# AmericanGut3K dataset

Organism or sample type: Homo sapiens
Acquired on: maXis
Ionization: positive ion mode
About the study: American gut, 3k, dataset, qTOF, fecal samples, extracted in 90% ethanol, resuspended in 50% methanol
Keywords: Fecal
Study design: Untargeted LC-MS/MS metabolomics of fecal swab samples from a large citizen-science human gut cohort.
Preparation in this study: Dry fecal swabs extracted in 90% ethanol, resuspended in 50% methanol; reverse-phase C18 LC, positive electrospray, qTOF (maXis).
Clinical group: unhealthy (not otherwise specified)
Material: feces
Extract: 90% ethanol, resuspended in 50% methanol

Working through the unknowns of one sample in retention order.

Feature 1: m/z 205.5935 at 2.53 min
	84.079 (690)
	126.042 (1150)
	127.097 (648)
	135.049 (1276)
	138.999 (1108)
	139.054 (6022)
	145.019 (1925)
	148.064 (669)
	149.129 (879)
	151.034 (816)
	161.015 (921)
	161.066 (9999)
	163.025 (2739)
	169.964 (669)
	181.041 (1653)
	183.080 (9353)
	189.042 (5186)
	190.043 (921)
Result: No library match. No formula scored well.

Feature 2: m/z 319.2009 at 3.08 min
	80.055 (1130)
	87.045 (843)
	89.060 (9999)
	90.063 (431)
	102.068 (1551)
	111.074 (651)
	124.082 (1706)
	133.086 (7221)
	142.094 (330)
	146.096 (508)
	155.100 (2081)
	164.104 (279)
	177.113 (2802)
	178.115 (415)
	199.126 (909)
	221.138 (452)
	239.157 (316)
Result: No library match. No formula scored well. Low-mass fragments fit 89.060 C4H9O2+, 87.045 C4H7O2+.

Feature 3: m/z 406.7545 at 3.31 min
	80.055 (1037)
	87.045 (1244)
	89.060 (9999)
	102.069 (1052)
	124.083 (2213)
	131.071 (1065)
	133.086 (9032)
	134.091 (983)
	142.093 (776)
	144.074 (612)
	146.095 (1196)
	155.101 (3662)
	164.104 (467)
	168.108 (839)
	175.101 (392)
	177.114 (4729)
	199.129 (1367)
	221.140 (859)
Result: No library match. No formula scored well. Low-mass fragments fit 89.060 C4H9O2+, 87.045 C4H7O2+.

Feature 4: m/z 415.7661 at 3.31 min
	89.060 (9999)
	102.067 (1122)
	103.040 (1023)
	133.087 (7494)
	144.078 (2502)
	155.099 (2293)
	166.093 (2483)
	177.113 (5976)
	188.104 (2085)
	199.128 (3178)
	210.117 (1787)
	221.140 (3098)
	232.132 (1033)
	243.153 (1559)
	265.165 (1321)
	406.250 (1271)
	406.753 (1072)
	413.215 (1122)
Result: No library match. No formula scored well. Low-mass fragments fit 103.040 C4H7O3+, 89.060 C4H9O2+.

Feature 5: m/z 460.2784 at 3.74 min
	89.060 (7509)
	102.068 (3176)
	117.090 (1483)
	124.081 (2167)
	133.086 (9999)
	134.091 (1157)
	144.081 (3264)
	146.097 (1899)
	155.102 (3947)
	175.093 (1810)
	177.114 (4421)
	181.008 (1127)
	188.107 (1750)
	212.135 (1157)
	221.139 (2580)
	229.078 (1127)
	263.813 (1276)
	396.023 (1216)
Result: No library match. No formula scored well. Low-mass fragments fit 146.097 C10H12N+, 144.081 C10H10N+, 89.060 C4H9O2+.

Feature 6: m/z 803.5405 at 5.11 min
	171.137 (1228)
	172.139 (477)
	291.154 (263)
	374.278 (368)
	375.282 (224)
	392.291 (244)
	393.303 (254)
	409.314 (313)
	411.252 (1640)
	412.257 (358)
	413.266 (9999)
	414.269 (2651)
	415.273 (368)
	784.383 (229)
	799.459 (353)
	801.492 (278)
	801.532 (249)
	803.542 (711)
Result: Composition C48H76NaO8+; not identified further. This scan alone may not settle the call.
Assigned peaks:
  m/z 803.542 C48H76NaO8+ (precursor)
  m/z 413.266 C24H38NaO4+
  m/z 411.252 C24H36NaO4+

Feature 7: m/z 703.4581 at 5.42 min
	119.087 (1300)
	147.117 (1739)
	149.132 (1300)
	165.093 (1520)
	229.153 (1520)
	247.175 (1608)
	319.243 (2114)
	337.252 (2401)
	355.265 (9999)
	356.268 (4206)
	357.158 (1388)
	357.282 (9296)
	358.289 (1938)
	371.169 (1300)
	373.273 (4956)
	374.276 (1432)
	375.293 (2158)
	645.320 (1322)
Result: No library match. No formula scored well. Low-mass fragments fit 147.117 C11H15+, 119.087 C9H11+.

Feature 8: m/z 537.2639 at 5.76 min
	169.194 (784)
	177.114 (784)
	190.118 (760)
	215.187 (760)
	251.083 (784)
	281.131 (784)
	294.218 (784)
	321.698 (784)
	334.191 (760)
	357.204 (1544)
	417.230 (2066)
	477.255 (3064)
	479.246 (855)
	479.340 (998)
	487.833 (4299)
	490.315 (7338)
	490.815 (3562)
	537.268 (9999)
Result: Ion formula probably C26H42NaO10+. This scan alone may not settle the call. Much of the strong signal is not assigned to this ion.

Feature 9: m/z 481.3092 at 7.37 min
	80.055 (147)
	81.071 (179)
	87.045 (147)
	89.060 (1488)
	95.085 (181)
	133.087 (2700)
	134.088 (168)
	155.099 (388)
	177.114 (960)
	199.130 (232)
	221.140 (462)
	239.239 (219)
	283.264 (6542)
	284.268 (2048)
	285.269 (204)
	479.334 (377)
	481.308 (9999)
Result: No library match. No formula scored well. Low-mass fragments fit 89.060 C4H9O2+.

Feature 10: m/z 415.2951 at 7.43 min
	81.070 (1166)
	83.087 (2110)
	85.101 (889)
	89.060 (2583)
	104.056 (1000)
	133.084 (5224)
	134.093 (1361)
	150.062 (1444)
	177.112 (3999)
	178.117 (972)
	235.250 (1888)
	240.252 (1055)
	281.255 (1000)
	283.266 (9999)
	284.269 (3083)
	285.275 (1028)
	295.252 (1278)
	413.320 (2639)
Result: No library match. No formula scored well. Low-mass fragments fit 89.060 C4H9O2+, 85.101 C6H13+, 81.070 C6H9+.

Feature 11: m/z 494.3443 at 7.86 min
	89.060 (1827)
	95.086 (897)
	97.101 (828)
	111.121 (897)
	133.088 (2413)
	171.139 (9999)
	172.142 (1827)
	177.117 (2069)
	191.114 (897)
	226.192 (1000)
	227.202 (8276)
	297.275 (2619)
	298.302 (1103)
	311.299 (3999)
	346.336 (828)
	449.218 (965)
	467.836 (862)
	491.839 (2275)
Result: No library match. No formula scored well. Low-mass fragments fit 95.086 C7H11+, 89.060 C4H9O2+.

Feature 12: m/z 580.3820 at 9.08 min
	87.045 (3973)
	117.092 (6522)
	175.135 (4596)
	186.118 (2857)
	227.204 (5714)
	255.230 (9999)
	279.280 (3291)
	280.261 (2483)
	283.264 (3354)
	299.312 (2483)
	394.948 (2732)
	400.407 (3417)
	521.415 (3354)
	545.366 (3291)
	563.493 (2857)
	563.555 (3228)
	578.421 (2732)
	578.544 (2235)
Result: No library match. No formula scored well. Low-mass fragments fit 117.092 C6H13O2+, 87.045 C4H7O2+.

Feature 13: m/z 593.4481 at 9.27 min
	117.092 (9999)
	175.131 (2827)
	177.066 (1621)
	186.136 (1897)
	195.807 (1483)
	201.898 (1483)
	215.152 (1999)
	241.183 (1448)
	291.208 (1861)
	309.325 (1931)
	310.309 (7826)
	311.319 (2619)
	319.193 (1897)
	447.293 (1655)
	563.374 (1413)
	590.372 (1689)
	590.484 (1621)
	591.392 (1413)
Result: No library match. No formula scored well. Low-mass fragments fit 117.092 C6H13O2+.

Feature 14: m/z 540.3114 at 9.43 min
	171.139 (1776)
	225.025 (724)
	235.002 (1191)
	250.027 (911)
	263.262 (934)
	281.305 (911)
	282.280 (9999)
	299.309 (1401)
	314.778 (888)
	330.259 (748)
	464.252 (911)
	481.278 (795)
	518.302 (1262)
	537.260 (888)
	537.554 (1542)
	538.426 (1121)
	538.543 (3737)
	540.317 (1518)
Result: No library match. No formula scored well. Low-mass fragments fit 171.139 C10H19O2+.

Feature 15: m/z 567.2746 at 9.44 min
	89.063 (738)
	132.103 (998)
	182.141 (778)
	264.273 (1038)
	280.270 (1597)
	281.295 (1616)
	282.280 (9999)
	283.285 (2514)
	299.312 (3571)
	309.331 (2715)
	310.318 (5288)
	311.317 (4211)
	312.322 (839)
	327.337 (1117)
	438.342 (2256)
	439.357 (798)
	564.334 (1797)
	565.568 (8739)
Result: Ion formula probably C27H44NaO11+. This spectrum alone may not be enough to confirm it. Much of the strong signal is not assigned to this ion.

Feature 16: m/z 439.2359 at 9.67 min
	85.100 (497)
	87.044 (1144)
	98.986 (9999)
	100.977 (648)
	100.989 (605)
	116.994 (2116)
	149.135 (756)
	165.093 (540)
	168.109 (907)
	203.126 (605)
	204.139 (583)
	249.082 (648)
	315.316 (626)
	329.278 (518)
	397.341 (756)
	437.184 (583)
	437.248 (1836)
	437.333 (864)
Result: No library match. No formula scored well. Low-mass fragments fit 165.093 C10H13O2+, 87.044 C4H7O2+.

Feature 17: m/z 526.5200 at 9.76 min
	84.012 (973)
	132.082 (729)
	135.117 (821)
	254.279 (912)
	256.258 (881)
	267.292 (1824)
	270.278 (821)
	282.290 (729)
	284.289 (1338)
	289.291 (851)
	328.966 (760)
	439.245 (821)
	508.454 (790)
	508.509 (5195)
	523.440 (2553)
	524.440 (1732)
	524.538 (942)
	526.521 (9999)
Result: Composition C33H68NO3+; not identified further.
